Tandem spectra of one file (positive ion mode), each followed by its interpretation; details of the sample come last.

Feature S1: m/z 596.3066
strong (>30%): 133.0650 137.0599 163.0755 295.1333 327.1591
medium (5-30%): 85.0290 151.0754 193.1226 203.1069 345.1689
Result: Likely formula C30H42O11 ([M+NH4]+, ion C30H46NO11+). Class: Lignan glycosides. Retention 395 s.
Peak assignments: 345.1689 C20H25O5+ | 327.1591 C20H23O4+ | 295.1333 C19H19O3+ | 203.1069 C13H15O2+ | 193.1226 C12H17O2+ | 163.0755 C10H11O2+ | 151.0754 C9H11O2+ | 137.0599 C8H9O2+ | 133.0650 C9H9O+ | 85.0290 C4H5O2+

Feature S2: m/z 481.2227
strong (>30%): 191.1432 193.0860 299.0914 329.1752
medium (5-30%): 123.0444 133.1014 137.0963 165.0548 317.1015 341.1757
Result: Likely formula C28H32O7 ([M+H]+, ion C28H33O7+). Retention 396 s.
Peak assignments: 341.1757 C21H25O4+ | 329.1752 C20H25O4+ | 317.1015 C17H17O6+ | 299.0914 C17H15O5+ | 193.0860 C11H13O3+ | 191.1432 C13H19O+ | 165.0548 C9H9O3+ | 137.0963 C9H13O+ | 133.1014 C10H13+ | 123.0444 C7H7O2+

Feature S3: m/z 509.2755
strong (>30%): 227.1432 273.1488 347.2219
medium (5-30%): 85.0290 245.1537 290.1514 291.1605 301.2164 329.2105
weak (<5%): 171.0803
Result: Best ion formula, uncertain: C27H41O9+. Retention 397 s.
Peak assignments: 347.2219 C21H31O4+ | 329.2105 C21H29O3+ | 301.2164 C20H29O2+ | 291.1605 C17H23O4+ | 273.1488 C17H21O3+ | 245.1537 C16H21O2+ | 227.1432 C16H19O+ | 171.0803 C12H11O+ | 85.0290 C4H5O2+

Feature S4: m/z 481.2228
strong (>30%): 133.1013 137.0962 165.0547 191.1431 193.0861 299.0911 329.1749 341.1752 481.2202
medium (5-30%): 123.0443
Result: Likely formula C28H32O7 ([M+H]+, ion C28H33O7+). Retention 398 s.
Peak assignments: 481.2202 C28H33O7+ (precursor) | 341.1752 C21H25O4+ | 329.1749 C20H25O4+ | 299.0911 C17H15O5+ | 193.0861 C11H13O3+ | 191.1431 C13H19O+ | 165.0547 C9H9O3+ | 137.0962 C9H13O+ | 133.1013 C10H13+ | 123.0443 C7H7O2+

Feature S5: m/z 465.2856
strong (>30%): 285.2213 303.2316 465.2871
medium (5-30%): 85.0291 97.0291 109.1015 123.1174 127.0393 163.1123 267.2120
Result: Best ion formula, uncertain: C26H41O7+. Class: Prenol lipids. Retention 398 s.
Structure candidates for C26H40O7 [M+H]+, most likely first: C=CC1(C)CCC2=C(C1)C(=O)CC1C2(C)CCC(OC2OC(CO)C(O)C(O)C2O)C1(C)C (in silico) 0.14 | none of these 0.86
Peak assignments: 465.2871 C26H41O7+ (precursor) | 303.2316 C20H31O2+ | 285.2213 C20H29O+ | 267.2120 C20H27+ | 163.1123 C11H15O+ | 127.0393 C6H7O3+ | 123.1174 C9H15+ | 109.1015 C8H13+ | 97.0291 C5H5O2+ | 85.0291 C4H5O2+

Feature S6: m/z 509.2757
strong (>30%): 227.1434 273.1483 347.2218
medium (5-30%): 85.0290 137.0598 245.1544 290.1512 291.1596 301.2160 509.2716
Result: Best ion formula, uncertain: C27H41O9+. Retention 399 s.
Peak assignments: 509.2716 C27H41O9+ (precursor) | 347.2218 C21H31O4+ | 301.2160 C20H29O2+ | 291.1596 C17H23O4+ | 273.1483 C17H21O3+ | 245.1544 C16H21O2+ | 227.1434 C16H19O+ | 137.0598 C8H9O2+ | 85.0290 C4H5O2+

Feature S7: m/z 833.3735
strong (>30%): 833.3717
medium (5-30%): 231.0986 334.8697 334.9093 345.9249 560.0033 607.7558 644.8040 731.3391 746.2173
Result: Best ion formula, uncertain: C41H62KO15+. Another ion of the same compound would help confirm this. Retention 399 s.

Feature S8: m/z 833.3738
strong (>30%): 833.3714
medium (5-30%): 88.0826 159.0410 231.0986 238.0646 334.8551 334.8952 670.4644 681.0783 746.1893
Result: Best ion formula, uncertain: C41H62KO15+. Another ion of the same compound would help confirm this. Retention 402 s.

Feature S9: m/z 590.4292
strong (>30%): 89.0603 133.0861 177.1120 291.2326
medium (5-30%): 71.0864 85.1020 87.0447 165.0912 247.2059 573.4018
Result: [M+NH4]+ of C31H56O9; a weak lead is CCCCCCCCCc1ccc(OCCOCCOCCOCCOCCOCCOCCOCCO)cc1 or something close to it. Class: Phenol ethers. Retention 403 s.
Structure candidates for C31H56O9 [M+NH4]+, most likely first: CCCCCCCCCc1ccc(OCCOCCOCCOCCOCCOCCOCCOCCO)cc1 0.42 | CCCCCCC(C)(C)c1ccc(OCCOCCOCCOCCOCCOCCOCCOCCO)cc1 0.07 | CCC(C)CCC(CC)c1ccc(OCCOCCOCCOCCOCCOCCOCCOCCO)cc1 0.03 | none of these 0.48
Peak assignments: 573.4018 C31H57O9+ loss of NH3 | 291.2326 C19H31O2+ | 247.2059 C17H27O+ | 165.0912 C10H13O2+ | 87.0447 C4H7O2+ | 85.1020 C6H13+ | 71.0864 C5H11+

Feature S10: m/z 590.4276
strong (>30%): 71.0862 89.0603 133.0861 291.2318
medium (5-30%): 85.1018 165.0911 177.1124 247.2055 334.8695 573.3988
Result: [M+NH4]+ of C31H56O9; a weak lead is CCCCCCCCCc1ccc(OCCOCCOCCOCCOCCOCCOCCOCCO)cc1 or something close to it. Class: Phenol ethers. Retention 404 s.
Structure candidates for C31H56O9 [M+NH4]+, most likely first: CCCCCCCCCc1ccc(OCCOCCOCCOCCOCCOCCOCCOCCO)cc1 0.42 | CCCCCCC(C)(C)c1ccc(OCCOCCOCCOCCOCCOCCOCCOCCO)cc1 0.07 | CCC(C)CCC(CC)c1ccc(OCCOCCOCCOCCOCCOCCOCCOCCO)cc1 0.03 | none of these 0.48
Peak assignments: 573.3988 C31H57O9+ loss of NH3 | 291.2318 C19H31O2+ | 247.2055 C17H27O+ | 165.0911 C10H13O2+ | 85.1018 C6H13+ | 71.0862 C5H11+

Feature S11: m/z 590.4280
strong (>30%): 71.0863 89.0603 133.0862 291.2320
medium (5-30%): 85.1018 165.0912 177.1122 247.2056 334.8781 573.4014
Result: [M+NH4]+ of C31H56O9; a weak lead is CCCCCCCCCc1ccc(OCCOCCOCCOCCOCCOCCOCCOCCO)cc1 or something close to it. Class: Phenol ethers. Retention 404 s.
Structure candidates for C31H56O9 [M+NH4]+, most likely first: CCCCCCCCCc1ccc(OCCOCCOCCOCCOCCOCCOCCOCCO)cc1 0.42 | CCCCCCC(C)(C)c1ccc(OCCOCCOCCOCCOCCOCCOCCOCCO)cc1 0.07 | CCC(C)CCC(CC)c1ccc(OCCOCCOCCOCCOCCOCCOCCOCCO)cc1 0.03 | none of these 0.48
Peak assignments: 573.4014 C31H57O9+ loss of NH3 | 291.2320 C19H31O2+ | 247.2056 C17H27O+ | 165.0912 C10H13O2+ | 85.1018 C6H13+ | 71.0863 C5H11+

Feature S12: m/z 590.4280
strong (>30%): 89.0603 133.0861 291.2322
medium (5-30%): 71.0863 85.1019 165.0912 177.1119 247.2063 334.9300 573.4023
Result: [M+NH4]+ of C31H56O9; a weak lead is CCCCCCCCCc1ccc(OCCOCCOCCOCCOCCOCCOCCOCCO)cc1 or something close to it. Class: Phenol ethers. Retention 405 s.
Structure candidates for C31H56O9 [M+NH4]+, most likely first: CCCCCCCCCc1ccc(OCCOCCOCCOCCOCCOCCOCCOCCO)cc1 0.30 | CCCCCCC(C)(C)c1ccc(OCCOCCOCCOCCOCCOCCOCCOCCO)cc1 0.20 | none of these 0.50
Peak assignments: 573.4023 C31H57O9+ loss of NH3 | 291.2322 C19H31O2+ | 247.2063 C17H27O+ | 165.0912 C10H13O2+ | 85.1019 C6H13+ | 71.0863 C5H11+

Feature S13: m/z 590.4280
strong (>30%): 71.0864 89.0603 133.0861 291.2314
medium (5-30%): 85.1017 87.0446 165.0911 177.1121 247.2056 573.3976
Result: [M+NH4]+ of C31H56O9; a weak lead is CCCCCCCCCc1ccc(OCCOCCOCCOCCOCCOCCOCCOCCO)cc1 or something close to it. Class: Phenol ethers. Retention 406 s.
Structure candidates for C31H56O9 [M+NH4]+, most likely first: CCCCCCCCCc1ccc(OCCOCCOCCOCCOCCOCCOCCOCCO)cc1 0.42 | CCCCCCC(C)(C)c1ccc(OCCOCCOCCOCCOCCOCCOCCOCCO)cc1 0.07 | CCC(C)CCC(CC)c1ccc(OCCOCCOCCOCCOCCOCCOCCOCCO)cc1 0.03 | none of these 0.48
Peak assignments: 573.3976 C31H57O9+ loss of NH3 | 291.2314 C19H31O2+ | 247.2056 C17H27O+ | 165.0911 C10H13O2+ | 87.0446 C4H7O2+ | 85.1017 C6H13+ | 71.0864 C5H11+

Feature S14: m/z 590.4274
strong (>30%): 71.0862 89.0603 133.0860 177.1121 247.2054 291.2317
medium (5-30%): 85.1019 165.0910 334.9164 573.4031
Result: [M+NH4]+ of C31H56O9; a weak lead is CCCCCCCCCc1ccc(OCCOCCOCCOCCOCCOCCOCCOCCO)cc1 or something close to it. Class: Phenol ethers. Retention 407 s.
Structure candidates for C31H56O9 [M+NH4]+, most likely first: CCCCCCCCCc1ccc(OCCOCCOCCOCCOCCOCCOCCOCCO)cc1 0.42 | CCCCCCC(C)(C)c1ccc(OCCOCCOCCOCCOCCOCCOCCOCCO)cc1 0.07 | CCC(C)CCC(CC)c1ccc(OCCOCCOCCOCCOCCOCCOCCOCCO)cc1 0.03 | none of these 0.48
Peak assignments: 573.4031 C31H57O9+ loss of NH3 | 291.2317 C19H31O2+ | 247.2054 C17H27O+ | 165.0910 C10H13O2+ | 85.1019 C6H13+ | 71.0862 C5H11+

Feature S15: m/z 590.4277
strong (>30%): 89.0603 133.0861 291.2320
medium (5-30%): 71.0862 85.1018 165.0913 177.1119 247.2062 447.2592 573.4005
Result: [M+NH4]+ of C31H56O9; a weak lead is CCCCCCCCCc1ccc(OCCOCCOCCOCCOCCOCCOCCOCCO)cc1 or something close to it. Class: Phenol ethers. Retention 408 s.
Structure candidates for C31H56O9 [M+NH4]+, most likely first: CCCCCCCCCc1ccc(OCCOCCOCCOCCOCCOCCOCCOCCO)cc1 0.30 | CCCCCCC(C)(C)c1ccc(OCCOCCOCCOCCOCCOCCOCCOCCO)cc1 0.20 | none of these 0.50
Peak assignments: 573.4005 C31H57O9+ loss of NH3 | 447.2592 C22H39O9+ | 291.2320 C19H31O2+ | 247.2062 C17H27O+ | 165.0913 C10H13O2+ | 85.1018 C6H13+ | 71.0862 C5H11+

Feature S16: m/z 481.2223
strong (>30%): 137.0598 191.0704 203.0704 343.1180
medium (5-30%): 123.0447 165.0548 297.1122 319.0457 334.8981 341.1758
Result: Best ion formula, uncertain: C28H33O7+. This scan alone may not settle the call. Retention 408 s.
Peak assignments: 343.1180 C19H19O6+ | 341.1758 C21H25O4+ | 297.1122 C18H17O4+ | 203.0704 C12H11O3+ | 191.0704 C11H11O3+ | 165.0548 C9H9O3+ | 137.0598 C8H9O2+ | 123.0447 C7H7O2+

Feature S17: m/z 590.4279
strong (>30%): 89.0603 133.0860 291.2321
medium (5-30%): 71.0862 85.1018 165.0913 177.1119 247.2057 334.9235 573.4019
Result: [M+NH4]+ of C31H56O9; a weak lead is CCCCCCCCCc1ccc(OCCOCCOCCOCCOCCOCCOCCOCCO)cc1 or something close to it. Class: Phenol ethers. Retention 408 s.
Structure candidates for C31H56O9 [M+NH4]+, most likely first: CCCCCCCCCc1ccc(OCCOCCOCCOCCOCCOCCOCCOCCO)cc1 0.42 | CCCCCCC(C)(C)c1ccc(OCCOCCOCCOCCOCCOCCOCCOCCO)cc1 0.07 | CCC(C)CCC(CC)c1ccc(OCCOCCOCCOCCOCCOCCOCCOCCO)cc1 0.03 | none of these 0.48
Peak assignments: 573.4019 C31H57O9+ loss of NH3 | 291.2321 C19H31O2+ | 247.2057 C17H27O+ | 165.0913 C10H13O2+ | 85.1018 C6H13+ | 71.0862 C5H11+

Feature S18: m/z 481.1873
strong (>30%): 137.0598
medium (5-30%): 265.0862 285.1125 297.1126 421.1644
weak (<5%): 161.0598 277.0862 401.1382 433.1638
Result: Best ion formula, uncertain: C27H29O8+. Retention 410 s.
Peak assignments: 421.1644 C25H25O6+ loss of C2H4O2 | 297.1126 C18H17O4+ | 285.1125 C17H17O4+ | 265.0862 C17H13O3+ | 137.0598 C8H9O2+

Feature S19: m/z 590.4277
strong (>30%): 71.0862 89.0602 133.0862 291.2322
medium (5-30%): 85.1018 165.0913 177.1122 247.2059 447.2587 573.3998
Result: [M+NH4]+ of C31H56O9; a weak lead is CCCCCCCCCc1ccc(OCCOCCOCCOCCOCCOCCOCCOCCO)cc1 or something close to it. Class: Phenol ethers. Retention 410 s.
Structure candidates for C31H56O9 [M+NH4]+, most likely first: CCCCCCCCCc1ccc(OCCOCCOCCOCCOCCOCCOCCOCCO)cc1 0.42 | CCCCCCC(C)(C)c1ccc(OCCOCCOCCOCCOCCOCCOCCOCCO)cc1 0.07 | CCC(C)CCC(CC)c1ccc(OCCOCCOCCOCCOCCOCCOCCOCCO)cc1 0.03 | none of these 0.48
Peak assignments: 573.3998 C31H57O9+ loss of NH3 | 447.2587 C22H39O9+ | 291.2322 C19H31O2+ | 247.2059 C17H27O+ | 165.0913 C10H13O2+ | 85.1018 C6H13+ | 71.0862 C5H11+

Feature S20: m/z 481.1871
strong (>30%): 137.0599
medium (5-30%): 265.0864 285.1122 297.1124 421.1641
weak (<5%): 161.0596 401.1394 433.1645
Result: Best ion formula, uncertain: C27H29O8+. Retention 410 s.
Peak assignments: 421.1641 C25H25O6+ loss of C2H4O2 | 297.1124 C18H17O4+ | 285.1122 C17H17O4+ | 265.0864 C17H13O3+ | 137.0599 C8H9O2+

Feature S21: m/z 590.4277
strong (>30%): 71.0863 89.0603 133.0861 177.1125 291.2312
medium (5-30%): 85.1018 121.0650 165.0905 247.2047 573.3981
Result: [M+NH4]+ of C31H56O9; a weak lead is CCCCCCCCCc1ccc(OCCOCCOCCOCCOCCOCCOCCOCCO)cc1 or something close to it. Class: Phenol ethers. Retention 410 s.
Structure candidates for C31H56O9 [M+NH4]+, most likely first: CCCCCCCCCc1ccc(OCCOCCOCCOCCOCCOCCOCCOCCO)cc1 0.42 | CCCCCCC(C)(C)c1ccc(OCCOCCOCCOCCOCCOCCOCCOCCO)cc1 0.07 | CCC(C)CCC(CC)c1ccc(OCCOCCOCCOCCOCCOCCOCCOCCO)cc1 0.03 | none of these 0.48
Peak assignments: 573.3981 C31H57O9+ loss of NH3 | 291.2312 C19H31O2+ | 247.2047 C17H27O+ | 165.0905 C10H13O2+ | 121.0650 C8H9O+ | 85.1018 C6H13+ | 71.0863 C5H11+

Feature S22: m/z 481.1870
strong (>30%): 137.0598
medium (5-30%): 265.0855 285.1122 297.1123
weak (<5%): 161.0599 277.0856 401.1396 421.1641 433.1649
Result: Best ion formula, uncertain: C27H29O8+. Retention 411 s.
Peak assignments: 433.1649 C26H25O6+ loss of CH4O2 | 421.1641 C25H25O6+ loss of C2H4O2 | 297.1123 C18H17O4+ | 285.1122 C17H17O4+ | 265.0855 C17H13O3+ | 137.0598 C8H9O2+

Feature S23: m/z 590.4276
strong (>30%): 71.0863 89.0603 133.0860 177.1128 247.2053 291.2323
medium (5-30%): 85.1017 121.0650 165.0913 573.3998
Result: [M+NH4]+ of C31H56O9; a weak lead is CCCCCCCCCc1ccc(OCCOCCOCCOCCOCCOCCOCCOCCO)cc1 or something close to it. Class: Phenol ethers. Retention 411 s.
Structure candidates for C31H56O9 [M+NH4]+, most likely first: CCCCCCCCCc1ccc(OCCOCCOCCOCCOCCOCCOCCOCCO)cc1 0.30 | CCCCCCC(C)(C)c1ccc(OCCOCCOCCOCCOCCOCCOCCOCCO)cc1 0.20 | none of these 0.50
Peak assignments: 573.3998 C31H57O9+ loss of NH3 | 291.2323 C19H31O2+ | 247.2053 C17H27O+ | 165.0913 C10H13O2+ | 121.0650 C8H9O+ | 85.1017 C6H13+ | 71.0863 C5H11+

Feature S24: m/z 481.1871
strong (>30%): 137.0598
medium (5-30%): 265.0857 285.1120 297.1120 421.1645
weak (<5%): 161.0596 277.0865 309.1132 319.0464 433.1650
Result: Best ion formula, uncertain: C27H29O8+. Retention 412 s.
Peak assignments: 421.1645 C25H25O6+ loss of C2H4O2 | 297.1120 C18H17O4+ | 285.1120 C17H17O4+ | 265.0857 C17H13O3+ | 137.0598 C8H9O2+

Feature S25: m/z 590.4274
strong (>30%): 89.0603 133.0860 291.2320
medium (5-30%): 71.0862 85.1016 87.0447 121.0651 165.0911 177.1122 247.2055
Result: [M+NH4]+ of C31H56O9; a weak lead is CCCCCCCCCc1ccc(OCCOCCOCCOCCOCCOCCOCCOCCO)cc1 or something close to it. Class: Phenol ethers. Retention 412 s.
Structure candidates for C31H56O9 [M+NH4]+, most likely first: CCCCCCCCCc1ccc(OCCOCCOCCOCCOCCOCCOCCOCCO)cc1 0.30 | CCCCCCC(C)(C)c1ccc(OCCOCCOCCOCCOCCOCCOCCOCCO)cc1 0.20 | none of these 0.50
Peak assignments: 291.2320 C19H31O2+ | 247.2055 C17H27O+ | 165.0911 C10H13O2+ | 121.0651 C8H9O+ | 87.0447 C4H7O2+ | 85.1016 C6H13+ | 71.0862 C5H11+

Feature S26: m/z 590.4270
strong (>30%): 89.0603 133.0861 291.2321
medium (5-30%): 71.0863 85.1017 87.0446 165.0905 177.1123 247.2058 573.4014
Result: [M+NH4]+ of C31H56O9; a weak lead is CCCCCCCCCc1ccc(OCCOCCOCCOCCOCCOCCOCCOCCO)cc1 or something close to it. Class: Phenol ethers. Retention 413 s.
Structure candidates for C31H56O9 [M+NH4]+, most likely first: CCCCCCCCCc1ccc(OCCOCCOCCOCCOCCOCCOCCOCCO)cc1 0.30 | CCCCCCC(C)(C)c1ccc(OCCOCCOCCOCCOCCOCCOCCOCCO)cc1 0.20 | none of these 0.50
Peak assignments: 573.4014 C31H57O9+ loss of NH3 | 291.2321 C19H31O2+ | 247.2058 C17H27O+ | 165.0905 C10H13O2+ | 87.0446 C4H7O2+ | 85.1017 C6H13+ | 71.0863 C5H11+

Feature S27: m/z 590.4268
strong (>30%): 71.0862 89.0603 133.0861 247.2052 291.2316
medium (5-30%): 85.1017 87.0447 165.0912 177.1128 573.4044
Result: [M+NH4]+ of C31H56O9; a weak lead is CCCCCCCCCc1ccc(OCCOCCOCCOCCOCCOCCOCCOCCO)cc1 or something close to it. Class: Phenol ethers. Retention 414 s.
Structure candidates for C31H56O9 [M+NH4]+, most likely first: CCCCCCCCCc1ccc(OCCOCCOCCOCCOCCOCCOCCOCCO)cc1 0.42 | CCCCCCC(C)(C)c1ccc(OCCOCCOCCOCCOCCOCCOCCOCCO)cc1 0.07 | CCC(C)CCC(CC)c1ccc(OCCOCCOCCOCCOCCOCCOCCOCCO)cc1 0.03 | none of these 0.48
Peak assignments: 291.2316 C19H31O2+ | 247.2052 C17H27O+ | 165.0912 C10H13O2+ | 87.0447 C4H7O2+ | 85.1017 C6H13+ | 71.0862 C5H11+

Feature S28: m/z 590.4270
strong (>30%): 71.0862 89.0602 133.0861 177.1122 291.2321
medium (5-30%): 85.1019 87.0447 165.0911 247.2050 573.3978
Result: [M+NH4]+ of C31H56O9; a weak lead is CCCCCCCCCc1ccc(OCCOCCOCCOCCOCCOCCOCCOCCO)cc1 or something close to it. Class: Phenol ethers. Retention 415 s.
Structure candidates for C31H56O9 [M+NH4]+, most likely first: CCCCCCCCCc1ccc(OCCOCCOCCOCCOCCOCCOCCOCCO)cc1 0.30 | CCCCCCC(C)(C)c1ccc(OCCOCCOCCOCCOCCOCCOCCOCCO)cc1 0.20 | none of these 0.50
Peak assignments: 573.3978 C31H57O9+ loss of NH3 | 291.2321 C19H31O2+ | 247.2050 C17H27O+ | 165.0911 C10H13O2+ | 87.0447 C4H7O2+ | 85.1019 C6H13+ | 71.0862 C5H11+

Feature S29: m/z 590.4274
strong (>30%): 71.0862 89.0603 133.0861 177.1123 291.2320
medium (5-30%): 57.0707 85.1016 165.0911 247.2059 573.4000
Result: [M+NH4]+ of C31H56O9; a weak lead is CCCCCCCCCc1ccc(OCCOCCOCCOCCOCCOCCOCCOCCO)cc1 or something close to it. Class: Phenol ethers. Retention 416 s.
Structure candidates for C31H56O9 [M+NH4]+, most likely first: CCCCCCCCCc1ccc(OCCOCCOCCOCCOCCOCCOCCOCCO)cc1 0.42 | CCCCCCC(C)(C)c1ccc(OCCOCCOCCOCCOCCOCCOCCOCCO)cc1 0.07 | CCC(C)CCC(CC)c1ccc(OCCOCCOCCOCCOCCOCCOCCOCCO)cc1 0.03 | none of these 0.48
Peak assignments: 573.4000 C31H57O9+ loss of NH3 | 291.2320 C19H31O2+ | 247.2059 C17H27O+ | 165.0911 C10H13O2+ | 85.1016 C6H13+ | 71.0862 C5H11+ | 57.0707 C4H9+

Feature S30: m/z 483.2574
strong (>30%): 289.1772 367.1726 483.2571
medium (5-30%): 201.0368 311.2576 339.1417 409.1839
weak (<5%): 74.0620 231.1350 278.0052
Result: Formula candidates: C23H40NaO9+ 0.22. Retention 416 s.

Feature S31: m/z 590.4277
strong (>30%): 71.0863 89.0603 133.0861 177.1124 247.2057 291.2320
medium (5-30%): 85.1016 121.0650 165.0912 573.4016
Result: [M+NH4]+ of C31H56O9; a weak lead is CCCCCCCCCc1ccc(OCCOCCOCCOCCOCCOCCOCCOCCO)cc1 or something close to it. Class: Phenol ethers. Retention 417 s.
Structure candidates for C31H56O9 [M+NH4]+, most likely first: CCCCCCCCCc1ccc(OCCOCCOCCOCCOCCOCCOCCOCCO)cc1 0.42 | CCCCCCC(C)(C)c1ccc(OCCOCCOCCOCCOCCOCCOCCOCCO)cc1 0.07 | CCC(C)CCC(CC)c1ccc(OCCOCCOCCOCCOCCOCCOCCOCCO)cc1 0.03 | none of these 0.48
Peak assignments: 573.4016 C31H57O9+ loss of NH3 | 291.2320 C19H31O2+ | 247.2057 C17H27O+ | 165.0912 C10H13O2+ | 121.0650 C8H9O+ | 85.1016 C6H13+ | 71.0863 C5H11+

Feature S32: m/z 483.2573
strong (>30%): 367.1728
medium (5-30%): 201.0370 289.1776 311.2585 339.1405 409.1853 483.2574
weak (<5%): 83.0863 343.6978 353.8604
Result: Formula candidates: C23H40NaO9+ 0.25. Retention 417 s.

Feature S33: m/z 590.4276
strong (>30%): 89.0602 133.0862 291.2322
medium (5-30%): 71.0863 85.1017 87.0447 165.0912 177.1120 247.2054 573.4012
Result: [M+NH4]+ of C31H56O9; a weak lead is CCCCCCCCCc1ccc(OCCOCCOCCOCCOCCOCCOCCOCCO)cc1 or something close to it. Class: Phenol ethers. Retention 417 s.
Structure candidates for C31H56O9 [M+NH4]+, most likely first: CCCCCCCCCc1ccc(OCCOCCOCCOCCOCCOCCOCCOCCO)cc1 0.30 | CCCCCCC(C)(C)c1ccc(OCCOCCOCCOCCOCCOCCOCCOCCO)cc1 0.20 | none of these 0.50
Peak assignments: 573.4012 C31H57O9+ loss of NH3 | 291.2322 C19H31O2+ | 247.2054 C17H27O+ | 165.0912 C10H13O2+ | 87.0447 C4H7O2+ | 85.1017 C6H13+ | 71.0863 C5H11+

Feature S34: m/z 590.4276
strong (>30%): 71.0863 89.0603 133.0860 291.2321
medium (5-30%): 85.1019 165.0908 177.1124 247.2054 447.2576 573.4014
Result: [M+NH4]+ of C31H56O9; a weak lead is CCCCCCCCCc1ccc(OCCOCCOCCOCCOCCOCCOCCOCCO)cc1 or something close to it. Class: Phenol ethers. Retention 418 s.
Structure candidates for C31H56O9 [M+NH4]+, most likely first: CCCCCCCCCc1ccc(OCCOCCOCCOCCOCCOCCOCCOCCO)cc1 0.42 | CCCCCCC(C)(C)c1ccc(OCCOCCOCCOCCOCCOCCOCCOCCO)cc1 0.07 | CCC(C)CCC(CC)c1ccc(OCCOCCOCCOCCOCCOCCOCCOCCO)cc1 0.03 | none of these 0.48
Peak assignments: 573.4014 C31H57O9+ loss of NH3 | 447.2576 C22H39O9+ | 291.2321 C19H31O2+ | 247.2054 C17H27O+ | 165.0908 C10H13O2+ | 85.1019 C6H13+ | 71.0863 C5H11+

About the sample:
Sample origin: Pinus banksiana
MS platform: Orbitrap Fusion
Material: leaf
Setting: botanical garden, adult live plants
Data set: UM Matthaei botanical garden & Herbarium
